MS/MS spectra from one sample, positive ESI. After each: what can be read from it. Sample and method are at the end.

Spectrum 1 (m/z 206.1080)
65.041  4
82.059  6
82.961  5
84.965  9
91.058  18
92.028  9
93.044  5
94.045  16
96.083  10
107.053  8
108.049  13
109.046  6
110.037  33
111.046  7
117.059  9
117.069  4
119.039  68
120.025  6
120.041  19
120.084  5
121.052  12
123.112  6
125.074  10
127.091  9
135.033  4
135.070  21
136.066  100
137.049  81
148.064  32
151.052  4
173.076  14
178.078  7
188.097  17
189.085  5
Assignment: Ion C9H12N5O+, likely [M+H]+ of C9H11N5O; structure open. Much of the strong signal is not assigned to this ion. It comes off at 0.9 min.

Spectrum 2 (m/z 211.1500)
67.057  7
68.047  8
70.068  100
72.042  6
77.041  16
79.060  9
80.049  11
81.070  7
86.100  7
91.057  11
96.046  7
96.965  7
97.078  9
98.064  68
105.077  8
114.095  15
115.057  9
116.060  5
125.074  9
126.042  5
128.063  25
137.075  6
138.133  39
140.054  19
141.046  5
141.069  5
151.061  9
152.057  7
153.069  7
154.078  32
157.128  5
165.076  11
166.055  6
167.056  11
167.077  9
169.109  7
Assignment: Fragments with one fitting formula: 81.070 C6H9+. No formula scored well. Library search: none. It comes off at 1.1 min.

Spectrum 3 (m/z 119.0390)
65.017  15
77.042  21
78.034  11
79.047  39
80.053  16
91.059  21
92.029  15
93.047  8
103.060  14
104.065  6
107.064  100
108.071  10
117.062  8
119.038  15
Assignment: Precursor loses HCN to 92.029. Fragments with one fitting formula: 78.034 C5H4N+. No formula scored well. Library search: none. It comes off at 0.7 min.

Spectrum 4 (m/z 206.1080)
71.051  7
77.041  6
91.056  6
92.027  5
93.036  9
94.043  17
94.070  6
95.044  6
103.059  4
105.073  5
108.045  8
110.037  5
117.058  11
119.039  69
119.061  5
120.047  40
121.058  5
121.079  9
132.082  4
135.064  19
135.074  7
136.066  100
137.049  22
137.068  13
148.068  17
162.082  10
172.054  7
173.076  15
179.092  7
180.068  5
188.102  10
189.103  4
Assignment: Ion C9H12N5O+, likely [M+H]+ of C9H11N5O; structure open. Much of the strong signal is not assigned to this ion. It comes off at 0.8 min.

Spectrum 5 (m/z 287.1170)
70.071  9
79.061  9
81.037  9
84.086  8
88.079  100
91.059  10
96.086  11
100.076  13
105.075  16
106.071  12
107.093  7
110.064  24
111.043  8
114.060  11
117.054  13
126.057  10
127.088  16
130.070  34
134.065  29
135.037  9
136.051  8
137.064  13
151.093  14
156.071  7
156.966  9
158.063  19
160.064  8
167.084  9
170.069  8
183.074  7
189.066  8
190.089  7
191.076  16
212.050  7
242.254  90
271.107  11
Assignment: Fragments with one fitting formula: 127.088 C6H11N2O+. No formula scored well. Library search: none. It comes off at 0.9 min.

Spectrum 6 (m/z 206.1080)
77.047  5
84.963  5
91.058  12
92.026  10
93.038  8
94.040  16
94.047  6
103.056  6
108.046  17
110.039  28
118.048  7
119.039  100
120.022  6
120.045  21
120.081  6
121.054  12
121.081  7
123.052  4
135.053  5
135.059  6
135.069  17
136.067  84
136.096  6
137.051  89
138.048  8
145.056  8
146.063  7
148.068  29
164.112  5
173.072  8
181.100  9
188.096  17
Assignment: Ion C9H12N5O+, likely [M+H]+ of C9H11N5O; structure open. Much of the strong signal is not assigned to this ion. It comes off at 0.9 min.

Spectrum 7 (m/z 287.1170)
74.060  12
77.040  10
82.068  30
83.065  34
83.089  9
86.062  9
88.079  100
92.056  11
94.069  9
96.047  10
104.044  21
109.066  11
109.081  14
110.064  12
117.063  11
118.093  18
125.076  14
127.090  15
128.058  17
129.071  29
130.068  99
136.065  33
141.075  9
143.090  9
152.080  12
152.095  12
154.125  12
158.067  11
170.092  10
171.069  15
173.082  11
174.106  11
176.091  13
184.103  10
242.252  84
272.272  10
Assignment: Fragments with one fitting formula: 129.071 C10H9+, 74.060 C3H8NO+. No formula scored well. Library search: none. It comes off at 0.9 min.

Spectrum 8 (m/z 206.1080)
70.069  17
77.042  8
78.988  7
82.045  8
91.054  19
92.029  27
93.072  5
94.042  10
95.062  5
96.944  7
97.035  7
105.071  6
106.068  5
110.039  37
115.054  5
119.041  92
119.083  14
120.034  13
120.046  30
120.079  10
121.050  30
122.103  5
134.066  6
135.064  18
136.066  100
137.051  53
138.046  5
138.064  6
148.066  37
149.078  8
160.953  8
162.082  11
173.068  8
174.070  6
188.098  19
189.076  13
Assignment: Ion C9H12N5O+, likely [M+H]+ of C9H11N5O; structure open. Much of the strong signal is not assigned to this ion. It comes off at 0.9 min.

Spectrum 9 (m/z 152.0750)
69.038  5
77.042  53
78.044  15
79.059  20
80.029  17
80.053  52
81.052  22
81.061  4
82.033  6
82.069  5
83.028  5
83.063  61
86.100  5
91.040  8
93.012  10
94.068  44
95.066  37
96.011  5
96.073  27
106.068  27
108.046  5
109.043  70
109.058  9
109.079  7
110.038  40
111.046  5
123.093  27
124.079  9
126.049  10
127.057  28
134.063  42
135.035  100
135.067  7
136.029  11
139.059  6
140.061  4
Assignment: Precursor loses H2O to 134.063, C2H5NO2 to 77.042. No formula scored well. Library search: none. It comes off at 0.7 min.

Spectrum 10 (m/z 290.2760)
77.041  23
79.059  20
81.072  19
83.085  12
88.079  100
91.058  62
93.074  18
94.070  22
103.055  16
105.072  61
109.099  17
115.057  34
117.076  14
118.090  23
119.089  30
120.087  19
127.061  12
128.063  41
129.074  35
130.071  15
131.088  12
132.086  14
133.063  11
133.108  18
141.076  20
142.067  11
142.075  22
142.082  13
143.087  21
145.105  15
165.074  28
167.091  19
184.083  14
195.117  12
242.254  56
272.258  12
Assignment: No formula scored well. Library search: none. It comes off at 1.1 min.

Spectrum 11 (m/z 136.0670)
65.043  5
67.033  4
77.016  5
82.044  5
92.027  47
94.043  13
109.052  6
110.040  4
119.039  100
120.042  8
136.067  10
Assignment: Precursor loses NH3 to 119.039. No formula scored well. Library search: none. It comes off at 0.9 min.

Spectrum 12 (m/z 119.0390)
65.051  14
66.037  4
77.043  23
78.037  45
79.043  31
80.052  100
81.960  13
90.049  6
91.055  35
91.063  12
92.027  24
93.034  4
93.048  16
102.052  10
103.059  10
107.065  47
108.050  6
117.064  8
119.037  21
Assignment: Precursor loses HCN to 92.027. No formula scored well. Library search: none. It comes off at 0.8 min.

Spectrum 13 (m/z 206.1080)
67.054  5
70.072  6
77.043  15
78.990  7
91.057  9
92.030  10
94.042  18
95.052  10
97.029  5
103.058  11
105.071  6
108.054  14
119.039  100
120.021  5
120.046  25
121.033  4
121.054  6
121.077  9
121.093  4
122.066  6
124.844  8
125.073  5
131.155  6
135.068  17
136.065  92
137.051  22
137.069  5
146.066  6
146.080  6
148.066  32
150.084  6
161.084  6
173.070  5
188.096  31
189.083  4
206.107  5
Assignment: Ion C9H12N5O+, likely [M+H]+ of C9H11N5O; structure open. Much of the strong signal is not assigned to this ion. It comes off at 0.9 min.

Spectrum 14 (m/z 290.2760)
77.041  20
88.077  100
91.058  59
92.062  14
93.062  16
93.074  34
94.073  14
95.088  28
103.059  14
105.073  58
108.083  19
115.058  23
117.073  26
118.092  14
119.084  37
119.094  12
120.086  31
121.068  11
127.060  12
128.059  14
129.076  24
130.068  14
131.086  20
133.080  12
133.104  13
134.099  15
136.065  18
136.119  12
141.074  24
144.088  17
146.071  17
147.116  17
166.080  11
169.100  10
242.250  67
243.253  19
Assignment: Fragments with one fitting formula: 88.077 C4H10NO+. No formula scored well. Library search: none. It comes off at 1.1 min.

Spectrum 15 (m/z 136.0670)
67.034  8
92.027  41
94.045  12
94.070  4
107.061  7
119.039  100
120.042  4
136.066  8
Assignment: Precursor loses NH3 to 119.039. No formula scored well. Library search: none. It comes off at 0.9 min.

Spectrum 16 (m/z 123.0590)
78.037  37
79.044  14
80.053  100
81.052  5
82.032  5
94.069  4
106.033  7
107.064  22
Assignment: Precursor loses HNCO to 80.053, CH3NO to 78.037. No formula scored well. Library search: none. It comes off at 0.8 min.

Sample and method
Organism: Bacillus velezensis and Gaeumannomyces graminis
MS platform: Xevo G2 Q-Tof
Preparation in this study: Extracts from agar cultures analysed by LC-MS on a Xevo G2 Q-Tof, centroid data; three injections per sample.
Treatment: co-culture with G. graminis
Setting: interaction zone
Dataset: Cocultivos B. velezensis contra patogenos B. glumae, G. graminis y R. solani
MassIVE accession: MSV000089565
